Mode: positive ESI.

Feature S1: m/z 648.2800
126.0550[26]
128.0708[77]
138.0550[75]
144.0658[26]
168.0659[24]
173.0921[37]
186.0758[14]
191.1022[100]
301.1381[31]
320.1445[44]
Small ions: 144.0658 C6H10NO3+. Formula: undetermined. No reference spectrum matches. It comes off at 32 s.

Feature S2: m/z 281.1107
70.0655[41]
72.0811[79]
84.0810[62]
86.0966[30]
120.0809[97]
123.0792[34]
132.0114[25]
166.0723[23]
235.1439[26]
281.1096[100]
Small ions: 120.0809 C8H10N+, 86.0966 C5H12N+, 84.0810 C5H10N+, 72.0811 C4H10N+, 70.0655 C4H8N+. Often a marker: 120.0809 (phenylalanine immonium), 86.0966 (leucine or isoleucine immonium), 84.0810 (lysine or pipecolate immonium); isomers are possible. Formula: undetermined. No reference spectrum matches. It comes off at 32 s.

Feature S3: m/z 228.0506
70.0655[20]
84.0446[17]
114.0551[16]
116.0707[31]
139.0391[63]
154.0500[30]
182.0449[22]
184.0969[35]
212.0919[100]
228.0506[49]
Likely formula C9H9NO6 ([M+H]+, ion C9H10NO6+). It comes off at 32 s.

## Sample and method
Organism: Mus musculus
Mass spectrometer: Q Exactive
Preparation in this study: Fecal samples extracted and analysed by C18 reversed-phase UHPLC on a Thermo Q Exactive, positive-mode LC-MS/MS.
Sample: medium: regular chow diet; strain: C57BL/6N; time: day 2 of sleep disruption; method: C18 RP UHPLC, Q Exactive, positive mode; latitude and longitude as deposited: 42.06 N, 87.67 W; material: feces; treatment: control (no sleep disruption)
Title: ONR MouseStudy
